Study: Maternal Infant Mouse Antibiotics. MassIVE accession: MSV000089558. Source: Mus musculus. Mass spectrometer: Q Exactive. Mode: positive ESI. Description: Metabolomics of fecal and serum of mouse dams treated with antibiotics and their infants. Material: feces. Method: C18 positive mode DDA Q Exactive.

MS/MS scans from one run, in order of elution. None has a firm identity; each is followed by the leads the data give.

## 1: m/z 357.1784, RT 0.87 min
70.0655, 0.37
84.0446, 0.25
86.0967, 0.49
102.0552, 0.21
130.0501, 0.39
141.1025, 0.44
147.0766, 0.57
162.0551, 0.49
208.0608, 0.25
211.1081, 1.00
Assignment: Best ion formula, uncertain: C15H25N4O6+. A better scan would help confirm this. Confidence 0.70.
Peaks: 70.0655 C4H8N+; 84.0446 C4H6NO+; 86.0967 C5H12N+; 102.0552 C4H8NO2+; 130.0501 C5H8NO3+; 141.1025 C7H13N2O+; 147.0766 C5H11N2O3+; 162.0551 C9H8NO2+; 208.0608 C10H10NO4+; 211.1081 C10H15N2O3+

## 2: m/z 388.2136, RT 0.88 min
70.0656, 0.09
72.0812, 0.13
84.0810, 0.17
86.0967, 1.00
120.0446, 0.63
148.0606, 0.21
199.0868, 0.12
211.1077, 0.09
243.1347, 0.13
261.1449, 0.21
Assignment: Low-mass fragments fit 148.0606 C5H10NO4+, 86.0967 C5H12N+, 84.0810 C5H10N+, 72.0812 C4H10N+, 70.0656 C4H8N+.

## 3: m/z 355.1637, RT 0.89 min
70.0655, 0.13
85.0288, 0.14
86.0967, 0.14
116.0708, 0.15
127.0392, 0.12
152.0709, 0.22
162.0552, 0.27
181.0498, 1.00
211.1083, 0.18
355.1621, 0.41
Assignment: Ion C15H23N4O6+, likely [M+H]+ of C15H22N4O6; structure open. Confidence 0.71.
Peaks: 70.0655 C4H8N+; 85.0288 C4H5O2+; 86.0967 C5H12N+; 116.0708 C5H10NO2+; 127.0392 C6H7O3+; 152.0709 C8H10NO2+; 162.0552 C9H8NO2+; 181.0498 C9H9O4+; 211.1083 C10H15N2O3+; 355.1621 C15H23N4O6+ (precursor)

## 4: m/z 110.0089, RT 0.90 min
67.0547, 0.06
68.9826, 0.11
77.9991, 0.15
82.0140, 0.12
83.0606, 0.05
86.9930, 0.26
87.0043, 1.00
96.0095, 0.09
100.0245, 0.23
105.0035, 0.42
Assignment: Probably not a sample metabolite as such: magnesium adduct ion, MgC3H4NO2+. Confidence 0.94.

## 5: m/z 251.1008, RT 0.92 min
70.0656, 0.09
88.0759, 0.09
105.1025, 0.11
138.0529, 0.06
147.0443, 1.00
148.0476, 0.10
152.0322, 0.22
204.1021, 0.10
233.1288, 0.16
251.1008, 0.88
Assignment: Ion C10H16N2NaO4+, likely [M+Na]+ of C10H16N2O4; structure open. Class: Carboxylic acids and derivatives. This ion alone may not settle the call. Confidence 0.84.
Peaks: 70.0656 C4H8N+; 88.0759 C4H10NO+; 105.1025 C4H13N2O+; 138.0529 C5H9NNaO2+; 147.0443 C9H7O2+; 152.0322 C5H7NNaO3+ loss of C5H9NO; 251.1008 C10H16N2NaO4+ (precursor)

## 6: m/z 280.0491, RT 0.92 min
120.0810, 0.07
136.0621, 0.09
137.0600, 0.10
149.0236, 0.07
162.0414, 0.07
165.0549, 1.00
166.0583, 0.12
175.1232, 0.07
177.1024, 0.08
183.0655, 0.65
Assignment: Best ion formula, uncertain: C9H14NO7S+. Much of the strong signal is not assigned to this ion.

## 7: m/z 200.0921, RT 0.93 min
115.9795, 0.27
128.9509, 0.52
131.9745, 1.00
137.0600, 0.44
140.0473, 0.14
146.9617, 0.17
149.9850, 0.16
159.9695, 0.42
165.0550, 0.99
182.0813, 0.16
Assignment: Best ion formula, uncertain: C9H14NO4+. Much of the strong signal is not assigned to this ion.

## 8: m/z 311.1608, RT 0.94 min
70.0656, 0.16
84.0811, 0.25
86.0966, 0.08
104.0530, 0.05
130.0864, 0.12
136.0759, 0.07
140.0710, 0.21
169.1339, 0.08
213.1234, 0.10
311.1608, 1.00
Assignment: Best ion formula, uncertain: C15H23N2O5+. Confidence 0.76.
Peaks: 70.0656 C4H8N+; 84.0811 C5H10N+; 86.0966 C5H12N+; 130.0864 C6H12NO2+; 136.0759 C8H10NO+; 140.0710 C7H10NO2+; 169.1339 C9H17N2O+; 213.1234 C10H17N2O3+ loss of C5H6O2; 311.1608 C15H23N2O5+ (precursor)

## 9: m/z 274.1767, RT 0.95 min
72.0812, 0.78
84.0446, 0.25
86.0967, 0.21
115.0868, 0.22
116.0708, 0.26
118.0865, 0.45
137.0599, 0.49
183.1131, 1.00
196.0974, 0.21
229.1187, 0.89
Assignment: Ion C12H24N3O4+, likely [M+H]+ of C12H23N3O4; structure open. A better scan would help confirm this. Confidence 0.87.
Peaks: 72.0812 C4H10N+; 84.0446 C4H6NO+; 86.0967 C5H12N+; 115.0868 C5H11N2O+; 116.0708 C5H10NO2+; 118.0865 C5H12NO2+; 137.0599 C8H9O2+; 183.1131 C9H15N2O2+ loss of C3H9NO2; 196.0974 C10H14NO3+ loss of C2H10N2O; 229.1187 C10H17N2O4+ loss of C2H7N

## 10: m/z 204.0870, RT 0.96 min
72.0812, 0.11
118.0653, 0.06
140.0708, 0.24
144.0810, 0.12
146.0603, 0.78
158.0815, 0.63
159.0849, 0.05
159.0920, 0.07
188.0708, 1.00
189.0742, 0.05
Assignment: Composition C8H14NO5+; not identified further. Much of the strong signal is not assigned to this ion.

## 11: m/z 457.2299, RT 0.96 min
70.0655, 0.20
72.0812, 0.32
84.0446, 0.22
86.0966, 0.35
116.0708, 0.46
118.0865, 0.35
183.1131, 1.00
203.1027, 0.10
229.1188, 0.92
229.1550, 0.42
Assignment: Best ion formula, uncertain: C20H33N4O8+. Confidence 0.58.
Peaks: 70.0655 C4H8N+; 72.0812 C4H10N+; 84.0446 C4H6NO+; 86.0966 C5H12N+; 116.0708 C5H10NO2+; 118.0865 C5H12NO2+; 183.1131 C9H15N2O2+; 203.1027 C8H15N2O4+; 229.1188 C10H17N2O4+; 229.1550 C11H21N2O3+

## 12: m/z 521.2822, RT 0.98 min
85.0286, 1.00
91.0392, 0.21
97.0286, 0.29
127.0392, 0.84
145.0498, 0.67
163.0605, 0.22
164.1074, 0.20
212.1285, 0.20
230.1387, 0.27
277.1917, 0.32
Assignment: Low-mass fragments fit 164.1074 C10H14NO+, 163.0605 C6H11O5+, 145.0498 C6H9O4+, 127.0392 C6H7O3+, 97.0286 C5H5O2+, 91.0392 C3H7O3+, 85.0286 C4H5O2+.

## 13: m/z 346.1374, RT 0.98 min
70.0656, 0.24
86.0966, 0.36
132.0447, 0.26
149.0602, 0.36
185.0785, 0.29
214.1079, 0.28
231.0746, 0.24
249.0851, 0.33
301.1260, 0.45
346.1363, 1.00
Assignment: Ion C15H21N3NaO5+, likely [M+Na]+ of C15H21N3O5; structure open. This ion alone may not settle the call. Confidence 0.81.
Peaks: 70.0656 C4H8N+; 86.0966 C5H12N+; 132.0447 C8H6NO+; 149.0602 C9H9O2+; 185.0785 C7H14NaO4+; 214.1079 C10H16NO4+; 231.0746 C10H12N2NaO3+; 249.0851 C10H14N2NaO4+ loss of C5H7NO; 346.1363 C15H21N3NaO5+ (precursor)

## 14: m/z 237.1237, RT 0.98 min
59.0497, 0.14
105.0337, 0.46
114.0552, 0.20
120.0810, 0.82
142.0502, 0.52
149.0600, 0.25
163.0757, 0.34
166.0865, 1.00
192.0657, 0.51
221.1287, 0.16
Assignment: [M+H]+ of C12H16N2O3; a weak lead is Ala-phe, CC(N)C(=O)NC(Cc1ccccc1)C(=O)O or something close to it. Class: Carboxylic acids and derivatives. Confidence 0.51.
Chance of each structure for C12H16N2O3 [M+H]+: Ala-phe, CC(N)C(=O)NC(Cc1ccccc1)C(=O)O 0.10; something else 0.90
Peaks: 59.0497 C3H7O+; 105.0337 C7H5O+; 114.0552 C5H8NO2+; 120.0810 C8H10N+; 142.0502 C6H8NO3+ loss of C6H9N; 149.0600 C9H9O2+ loss of C3H8N2O; 163.0757 C10H11O2+ loss of C2H6N2O; 166.0865 C9H12NO2+ loss of C3H5NO; 192.0657 C10H10NO3+ loss of C2H7N

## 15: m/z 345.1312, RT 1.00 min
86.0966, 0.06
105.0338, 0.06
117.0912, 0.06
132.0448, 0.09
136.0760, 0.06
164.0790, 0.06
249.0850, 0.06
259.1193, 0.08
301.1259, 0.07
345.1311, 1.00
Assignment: Low-mass fragments fit 136.0760 C8H10NO+, 117.0912 C6H13O2+, 86.0966 C5H12N+.

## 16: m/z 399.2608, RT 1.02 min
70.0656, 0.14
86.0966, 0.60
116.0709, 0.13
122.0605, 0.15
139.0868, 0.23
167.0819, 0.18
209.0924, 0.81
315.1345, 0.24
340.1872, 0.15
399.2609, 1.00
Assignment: Best ion formula, uncertain: C19H35N4O5+. The call may need more than this one scan. Confidence 0.60.
Peaks: 70.0656 C4H8N+; 86.0966 C5H12N+; 116.0709 C5H10NO2+; 122.0605 C7H8NO+; 139.0868 C7H11N2O+; 167.0819 C8H11N2O2+; 209.0924 C10H13N2O3+; 340.1872 C16H26N3O5+ loss of C3H9N; 399.2609 C19H35N4O5+ (precursor)

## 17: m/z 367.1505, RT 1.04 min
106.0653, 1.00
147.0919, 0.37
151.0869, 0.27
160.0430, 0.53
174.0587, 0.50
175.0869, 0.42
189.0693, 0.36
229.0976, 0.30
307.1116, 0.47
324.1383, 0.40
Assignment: [M+H]+ of C17H22N2O7; probably 1-beta-D-Glucopyranosyl-L-tryptophan, NC(Cc1cn(C2OC(CO)C(O)C(O)C2O)c2ccccc12)C(=O)O or a near isomer. A better scan would help confirm this. Confidence 0.79.
Chance of each structure for C17H22N2O7 [M+H]+: Tryptophan 2-C-mannoside, NC(Cc1c(C2OC(CO)C(O)C(O)C2O)[nH]c2ccccc12)C(=O)O 0.30; 1-beta-D-Glucopyranosyl-L-tryptophan, NC(Cc1cn(C2OC(CO)C(O)C(O)C2O)c2ccccc12)C(=O)O 0.20; O=C(O)C1Cc2c([nH]c3ccccc23)C(C(O)C(O)C(O)C(O)CO)N1 0.03; something else 0.47
Peaks: 106.0653 C7H8N+; 147.0919 C9H11N2+; 151.0869 C8H11N2O+; 175.0869 C10H11N2O+; 189.0693 C15H9+; 229.0976 C13H13N2O2+

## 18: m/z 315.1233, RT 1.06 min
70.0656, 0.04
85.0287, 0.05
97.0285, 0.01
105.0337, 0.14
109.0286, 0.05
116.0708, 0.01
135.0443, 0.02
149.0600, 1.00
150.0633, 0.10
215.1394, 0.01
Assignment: [M+H]+ of C18H18O5, probably Diethylene glycol dibenzoate, O=C(OCCOCCOC(=O)c1ccccc1)c1ccccc1. Confidence 0.83.
Chance of each structure for C18H18O5 [M+H]+: Diethylene glycol dibenzoate, O=C(OCCOCCOC(=O)c1ccccc1)c1ccccc1 0.83; something else 0.17
Peaks: 85.0287 C4H5O2+; 105.0337 C7H5O+ benzoyl; 109.0286 C6H5O2+; 149.0600 C9H9O2+

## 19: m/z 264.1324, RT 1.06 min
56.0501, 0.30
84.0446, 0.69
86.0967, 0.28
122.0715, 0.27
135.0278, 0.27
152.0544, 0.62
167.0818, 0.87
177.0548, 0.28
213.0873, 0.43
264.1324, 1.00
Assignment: Ion C11H19N3NaO3+, likely [M+Na]+ of C11H19N3O3; structure open. Class: Carboxylic acids and derivatives. This ion alone may not settle the call. Confidence 0.86.
Peaks: 56.0501 C3H6N+; 84.0446 C4H6NO+; 86.0967 C5H12N+; 122.0715 C6H8N3+; 167.0818 C8H11N2O2+ loss of C3H8NNaO; 264.1324 C11H19N3NaO3+ (precursor)

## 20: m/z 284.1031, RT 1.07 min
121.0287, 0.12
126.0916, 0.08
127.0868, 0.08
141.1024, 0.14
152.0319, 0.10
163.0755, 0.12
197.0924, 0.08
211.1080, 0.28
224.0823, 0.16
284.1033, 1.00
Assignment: Losses from the precursor: C2H4O2 to 224.0823. Low-mass fragments fit 127.0868 C6H11N2O+, 126.0916 C7H12NO+.

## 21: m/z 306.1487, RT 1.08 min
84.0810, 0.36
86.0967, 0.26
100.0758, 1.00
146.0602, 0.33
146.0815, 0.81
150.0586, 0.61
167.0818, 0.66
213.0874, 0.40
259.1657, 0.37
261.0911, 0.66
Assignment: Best ion formula, uncertain: C12H24N3O4S+. Confidence 0.53.
Peaks: 84.0810 C5H10N+; 86.0967 C5H12N+; 100.0758 C5H10NO+; 146.0602 C9H8NO+; 146.0815 C6H12NO3+; 150.0586 C5H12NO2S+; 167.0818 C8H11N2O2+; 213.0874 C9H13N2O4+ loss of C3H11NS; 259.1657 C12H23N2O4+ loss of HNS; 261.0911 C10H17N2O4S+ loss of C2H7N

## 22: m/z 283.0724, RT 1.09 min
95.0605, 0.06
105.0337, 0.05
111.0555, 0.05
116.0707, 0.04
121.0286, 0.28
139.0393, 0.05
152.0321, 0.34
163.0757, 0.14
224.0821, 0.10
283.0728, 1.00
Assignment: [M+Na]+ of C10H16N2O4S; probably PyroGlu-Met, CSCCC(NC(=O)C1CCC(=O)N1)C(=O)O or a near isomer. Class: Carboxylic acids and derivatives. This ion alone may not settle the call. Confidence 0.73.
Peaks: 95.0605 C5H7N2+; 105.0337 C7H5O+; 111.0555 C5H7N2O+; 116.0707 C5H10NO2+; 121.0286 C7H5O2+; 139.0393 C7H7O3+; 152.0321 C5H7NNaO3+; 283.0728 C10H16N2NaO4S+ (precursor)

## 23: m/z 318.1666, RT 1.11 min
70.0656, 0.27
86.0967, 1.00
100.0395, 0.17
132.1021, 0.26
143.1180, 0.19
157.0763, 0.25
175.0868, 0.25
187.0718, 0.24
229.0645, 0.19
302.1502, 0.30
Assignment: Best ion formula, uncertain: C13H24N3O6+. Confidence 0.56.
Chance of each structure for C13H23N3O6 [M+H]+: Asp-Ala-Ile, CCC(C)C(NC(=O)C(C)NC(=O)C(N)CC(=O)O)C(=O)O 0.11; Ala-Asp-Ile, CCC(C)C(NC(=O)C(CC(=O)O)NC(=O)C(C)N)C(=O)O 0.07; Ala-Asp-Leu, CC(C)CC(NC(=O)C(CC(=O)O)NC(=O)C(C)N)C(=O)O 0.06; Gly-Glu-Ile, CCC(C)C(NC(=O)C(CCC(=O)O)NC(=O)CN)C(=O)O 0.05; Gly-Glu-Leu, CC(C)CC(NC(=O)C(CCC(=O)O)NC(=O)CN)C(=O)O 0.05; something else 0.66
Peaks: 70.0656 C4H8N+; 86.0967 C5H12N+; 100.0395 C4H6NO2+; 132.1021 C6H14NO2+; 143.1180 C7H15N2O+; 157.0763 C10H9N2+; 175.0868 C10H11N2O+; 187.0718 C7H11N2O4+

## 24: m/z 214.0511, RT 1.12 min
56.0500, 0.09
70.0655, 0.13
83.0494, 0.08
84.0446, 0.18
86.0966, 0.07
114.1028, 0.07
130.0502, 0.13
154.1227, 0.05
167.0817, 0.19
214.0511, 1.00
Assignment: Composition C7H13NNaO3S+; not identified further. Class: Carboxylic acids and derivatives. This ion alone may not settle the call. Confidence 0.97.
Peaks: 56.0500 C3H6N+; 70.0655 C4H8N+; 83.0494 C5H7O+; 84.0446 C4H6NO+; 86.0966 C5H12N+; 130.0502 C5H8NO3+ loss of C2H5NaS; 214.0511 C7H13NNaO3S+ (precursor)

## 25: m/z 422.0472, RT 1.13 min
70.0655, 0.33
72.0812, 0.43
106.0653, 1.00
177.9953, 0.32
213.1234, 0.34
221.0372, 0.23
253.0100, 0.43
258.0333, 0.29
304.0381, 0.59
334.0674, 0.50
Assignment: Low-mass fragments fit 106.0653 C7H8N+, 72.0812 C4H10N+, 70.0655 C4H8N+.

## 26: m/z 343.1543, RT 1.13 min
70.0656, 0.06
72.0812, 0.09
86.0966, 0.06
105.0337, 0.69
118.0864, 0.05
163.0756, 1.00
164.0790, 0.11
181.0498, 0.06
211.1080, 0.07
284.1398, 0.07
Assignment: [M+H]+ of C20H22O5; a weak lead is Di(propylene glycol) dibenzoate, CC(COCC(C)OC(=O)c1ccccc1)OC(=O)c1ccccc1 or something close to it. A better scan would help confirm this. Confidence 0.60.
Chance of each structure for C20H22O5 [M+H]+: Di(propylene glycol) dibenzoate, CC(COCC(C)OC(=O)c1ccccc1)OC(=O)c1ccccc1 0.39; 2-(2-benzoyloxypropoxy)propyl benzoate, CC(COC(=O)c1ccccc1)OCC(C)OC(=O)c1ccccc1 0.22; 3-(3-benzoyloxypropoxy)propyl benzoate, O=C(OCCCOCCCOC(=O)c1ccccc1)c1ccccc1 0.10; 3-(2-benzoyloxypropoxy)propyl benzoate, CC(COCCCOC(=O)c1ccccc1)OC(=O)c1ccccc1 0.03; something else 0.26
Peaks: 105.0337 C7H5O+; 163.0756 C10H11O2+; 181.0498 C9H9O4+

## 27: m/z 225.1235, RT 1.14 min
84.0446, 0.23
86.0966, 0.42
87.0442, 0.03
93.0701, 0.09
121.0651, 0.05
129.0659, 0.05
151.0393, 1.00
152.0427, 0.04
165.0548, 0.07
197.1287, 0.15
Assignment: Best ion formula, uncertain: C11H17N2O3+. This ion alone may not settle the call. Confidence 0.84.
Peaks: 84.0446 C4H6NO+; 86.0966 C5H12N+; 93.0701 C7H9+; 121.0651 C8H9O+; 129.0659 C5H9N2O2+ loss of C6H8O; 151.0393 C8H7O3+ loss of C3H10N2; 165.0548 C9H9O3+ loss of C2H8N2; 197.1287 C10H17N2O2+ loss of CO

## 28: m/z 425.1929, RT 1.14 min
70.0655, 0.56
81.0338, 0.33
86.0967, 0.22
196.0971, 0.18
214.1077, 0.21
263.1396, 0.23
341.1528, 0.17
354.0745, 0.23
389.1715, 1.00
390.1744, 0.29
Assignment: Best ion formula, uncertain: C20H29N2O8+. Confidence 0.53.
Peaks: 70.0655 C4H8N+; 81.0338 C5H5O+; 86.0967 C5H12N+; 196.0971 C10H14NO3+; 214.1077 C10H16NO4+; 263.1396 C14H19N2O3+; 389.1715 C20H25N2O6+ loss of 2 H2O

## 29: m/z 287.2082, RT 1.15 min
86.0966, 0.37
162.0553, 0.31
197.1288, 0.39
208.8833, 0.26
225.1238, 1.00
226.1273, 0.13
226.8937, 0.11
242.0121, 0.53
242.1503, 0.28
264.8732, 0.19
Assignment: Losses from the precursor: C2H7N to 242.1503. Low-mass fragments fit 86.0966 C5H12N+.

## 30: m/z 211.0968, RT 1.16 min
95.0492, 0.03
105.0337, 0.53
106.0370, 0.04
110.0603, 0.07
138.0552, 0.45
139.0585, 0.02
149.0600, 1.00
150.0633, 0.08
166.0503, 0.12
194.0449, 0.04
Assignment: Ion C11H15O4+, likely [M+H]+ of C11H14O4; structure open. A better scan would help confirm this. Confidence 0.92.
Chance of each structure for C11H14O4 [M+H]+: 2-(2-Hydroxyethoxy)ethyl benzoate, O=C(OCCOCCO)c1ccccc1 0.40; something else 0.60
Peaks: 105.0337 C7H5O+; 149.0600 C9H9O2+ loss of C2H6O2

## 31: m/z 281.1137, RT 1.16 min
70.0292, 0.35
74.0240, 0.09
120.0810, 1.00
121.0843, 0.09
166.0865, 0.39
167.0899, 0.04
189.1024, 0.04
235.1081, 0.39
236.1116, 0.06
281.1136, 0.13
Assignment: Tentatively beta-aspartyl-phenylalanine, NC(CC(=O)NC(Cc1ccccc1)C(=O)O)C(=O)O (C13H16N2O5, [M+H]+). Confidence 0.62.
Chance of each structure for C13H16N2O5 [M+H]+: beta-aspartyl-phenylalanine, NC(CC(=O)NC(Cc1ccccc1)C(=O)O)C(=O)O 0.62; Asp-Phe, NC(CC(=O)O)C(=O)NC(Cc1ccccc1)C(=O)O 0.05; something else 0.33
Peaks: 70.0292 C3H4NO+; 74.0240 C2H4NO2+; 120.0810 C8H10N+; 166.0865 C9H12NO2+; 189.1024 C11H13N2O+ loss of C2H4O4; 235.1081 C12H15N2O3+ loss of CH2O2; 281.1136 C13H17N2O5+ (precursor)

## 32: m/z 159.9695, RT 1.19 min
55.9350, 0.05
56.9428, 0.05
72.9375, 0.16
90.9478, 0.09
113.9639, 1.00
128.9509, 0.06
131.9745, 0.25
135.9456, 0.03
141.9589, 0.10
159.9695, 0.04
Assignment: Likely inorganic or metal-containing ion. Confidence 0.80.

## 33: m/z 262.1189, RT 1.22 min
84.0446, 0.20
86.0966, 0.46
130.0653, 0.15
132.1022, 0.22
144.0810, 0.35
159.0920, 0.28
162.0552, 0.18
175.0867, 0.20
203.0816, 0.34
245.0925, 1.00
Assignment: [M+H]+ of C13H15N3O3; a weak lead is Trp-gly, NC(Cc1c[nH]c2ccccc12)C(=O)NCC(=O)O or something close to it. Confidence 0.50.
Chance of each structure for C13H15N3O3 [M+H]+: Trp-gly, NC(Cc1c[nH]c2ccccc12)C(=O)NCC(=O)O 0.21; something else 0.79
Peaks: 84.0446 C4H6NO+; 86.0966 C5H12N+; 130.0653 C9H8N+; 144.0810 C10H10N+; 159.0920 C10H11N2+; 162.0552 C9H8NO2+; 175.0867 C10H11N2O+ loss of C3H5NO2; 203.0816 C11H11N2O2+ loss of C2H5NO; 245.0925 C13H13N2O3+ loss of NH3

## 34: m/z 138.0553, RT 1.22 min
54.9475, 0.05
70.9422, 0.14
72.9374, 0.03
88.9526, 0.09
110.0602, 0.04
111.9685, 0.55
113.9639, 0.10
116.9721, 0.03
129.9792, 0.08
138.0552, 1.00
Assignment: Composition C7H8NO2+; not identified further.
